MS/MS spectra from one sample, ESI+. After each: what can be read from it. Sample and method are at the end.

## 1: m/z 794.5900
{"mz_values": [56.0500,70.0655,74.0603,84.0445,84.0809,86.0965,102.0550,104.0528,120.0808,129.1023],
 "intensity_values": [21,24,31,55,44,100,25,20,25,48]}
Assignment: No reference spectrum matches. No formula scored well. By mass alone: 129.1023 C6H13N2O+, 120.0808 C8H10N+, 102.0550 C4H8NO2+, 86.0965 C5H12N+, 84.0809 C5H10N+, 84.0445 C4H6NO+, 74.0603 C3H8NO+, 70.0655 C4H8N+, 56.0500 C3H6N+. Elutes at 248 s.

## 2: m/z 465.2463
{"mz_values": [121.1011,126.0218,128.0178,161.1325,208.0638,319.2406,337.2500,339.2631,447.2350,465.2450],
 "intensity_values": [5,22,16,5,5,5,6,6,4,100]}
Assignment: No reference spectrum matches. No formula scored well. Losses from the precursor: H2O to 447.2350. By mass alone: 161.1325 C12H17+, 121.1011 C9H13+. Elutes at 249 s.

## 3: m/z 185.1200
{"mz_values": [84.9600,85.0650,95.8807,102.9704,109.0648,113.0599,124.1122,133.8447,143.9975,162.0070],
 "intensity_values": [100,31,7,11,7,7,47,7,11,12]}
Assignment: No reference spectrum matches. No formula scored well. Elutes at 196 s.

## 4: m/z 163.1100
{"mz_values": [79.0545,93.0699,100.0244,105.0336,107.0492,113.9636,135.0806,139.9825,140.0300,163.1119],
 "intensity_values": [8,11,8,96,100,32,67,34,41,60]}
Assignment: Ion C11H15O+, likely [M+H]+ of C11H14O; structure open. Elutes at 260 s.
Assigned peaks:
79.0545 C6H7+ (C5H8O lost)
93.0699 C7H9+ (C4H6O lost)
105.0336 C7H5O+ (C4H10 lost)
107.0492 C7H7O+ (C4H8 lost)
135.0806 C9H11O+ (C2H4 lost)
163.1119 precursor

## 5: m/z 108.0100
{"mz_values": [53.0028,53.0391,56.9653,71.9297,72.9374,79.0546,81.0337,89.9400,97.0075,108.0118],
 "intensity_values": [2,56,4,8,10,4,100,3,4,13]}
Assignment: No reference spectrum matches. No formula scored well. Elutes at 19 s.

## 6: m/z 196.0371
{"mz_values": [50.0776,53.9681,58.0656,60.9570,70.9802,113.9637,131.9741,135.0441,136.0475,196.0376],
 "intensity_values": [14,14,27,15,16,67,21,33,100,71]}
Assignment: Best ion formula, uncertain: C10H7NNaO2+. This ion alone may not settle the call. Elutes at 118 s.

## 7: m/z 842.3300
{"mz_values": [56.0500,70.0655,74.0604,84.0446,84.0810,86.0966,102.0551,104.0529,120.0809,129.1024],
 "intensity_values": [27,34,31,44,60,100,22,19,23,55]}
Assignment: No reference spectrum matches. No formula scored well. By mass alone: 129.1024 C6H13N2O+, 120.0809 C8H10N+, 102.0551 C4H8NO2+, 86.0966 C5H12N+, 84.0810 C5H10N+, 84.0446 C4H6NO+, 74.0604 C3H8NO+, 70.0655 C4H8N+, 56.0500 C3H6N+. Elutes at 242 s.

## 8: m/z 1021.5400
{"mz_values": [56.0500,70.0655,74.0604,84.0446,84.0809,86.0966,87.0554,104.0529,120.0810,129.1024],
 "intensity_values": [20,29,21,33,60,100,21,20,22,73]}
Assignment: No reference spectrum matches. No formula scored well. By mass alone: 129.1024 C6H13N2O+, 120.0810 C8H10N+, 87.0554 C3H7N2O+, 86.0966 C5H12N+, 84.0809 C5H10N+, 84.0446 C4H6NO+, 74.0604 C3H8NO+, 70.0655 C4H8N+, 56.0500 C3H6N+. Elutes at 248 s.

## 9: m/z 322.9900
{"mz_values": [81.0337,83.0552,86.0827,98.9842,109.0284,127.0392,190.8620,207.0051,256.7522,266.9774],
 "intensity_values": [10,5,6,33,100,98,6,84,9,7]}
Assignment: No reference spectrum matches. No formula scored well. By mass alone: 109.0284 C6H5O2+, 81.0337 C5H5O+. Elutes at 28 s.

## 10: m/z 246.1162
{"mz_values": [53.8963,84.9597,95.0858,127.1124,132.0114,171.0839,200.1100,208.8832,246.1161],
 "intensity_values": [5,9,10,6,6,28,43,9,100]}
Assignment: Best ion formula, uncertain: C11H20NO3S+. This scan alone may not settle the call. Elutes at 182 s.
Assigned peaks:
95.0858 C7H11+
127.1124 C8H15O+
132.0114 C4H6NO2S+
171.0839 C9H15OS+ (C2H5NO2 lost)
200.1100 C10H18NOS+ (CH2O2 lost)
246.1161 precursor

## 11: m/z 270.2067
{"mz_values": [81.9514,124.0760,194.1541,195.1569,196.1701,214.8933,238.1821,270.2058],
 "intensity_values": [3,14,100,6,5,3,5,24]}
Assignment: Best ion formula, uncertain: C15H28NO3+. Elutes at 180 s.
Assigned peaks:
124.0760 C7H10NO+
194.1541 C12H20NO+ (C3H8O2 lost)
196.1701 C12H22NO+ (C3H6O2 lost)
270.2058 precursor

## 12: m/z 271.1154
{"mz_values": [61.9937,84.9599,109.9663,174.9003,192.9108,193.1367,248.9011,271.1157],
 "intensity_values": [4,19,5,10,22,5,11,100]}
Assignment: Reads as inorganic or metal-containing ion. Elutes at 160 s.

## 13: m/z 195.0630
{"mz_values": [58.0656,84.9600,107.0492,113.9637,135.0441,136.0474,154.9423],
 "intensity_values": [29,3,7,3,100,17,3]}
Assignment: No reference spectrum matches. No formula scored well. By mass alone: 58.0656 C3H8N+. Elutes at 42 s.

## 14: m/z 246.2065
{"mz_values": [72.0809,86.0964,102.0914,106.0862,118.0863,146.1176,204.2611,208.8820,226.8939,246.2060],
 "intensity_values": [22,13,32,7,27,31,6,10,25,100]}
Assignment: Best ion formula, uncertain: C13H28NO3+. Elutes at 26 s.
Assigned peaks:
72.0809 C4H10N+
86.0964 C5H12N+
102.0914 C5H12NO+
106.0862 C4H12NO2+
118.0863 C5H12NO2+
146.1176 C7H16NO2+
246.2060 precursor

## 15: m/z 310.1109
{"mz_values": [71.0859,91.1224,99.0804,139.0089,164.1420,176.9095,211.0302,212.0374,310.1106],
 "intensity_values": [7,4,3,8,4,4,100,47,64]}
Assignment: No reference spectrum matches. Ranked ion formulas (unconfirmed): C15H20NO4S+ (score 0.86, explains 81%). Top candidate: [M+H]+ of C15H19NO4S. Assuming C15H20NO4S+: fragments: 212.0374 C9H10NO3S+, 71.0859 C5H11+. Elutes at 200 s.

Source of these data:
Sample origin: Mus musculus
Mass spectrometer: Q Exactive
Preparation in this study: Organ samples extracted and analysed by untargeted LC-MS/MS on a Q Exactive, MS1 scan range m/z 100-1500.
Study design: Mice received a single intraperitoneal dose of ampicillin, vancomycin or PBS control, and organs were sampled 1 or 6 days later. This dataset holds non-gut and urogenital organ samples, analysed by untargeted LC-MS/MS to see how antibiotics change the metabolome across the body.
Sample: sex: female
Dataset: ABX 3D Mouse Plates 22-28
Tags: 3DMouse
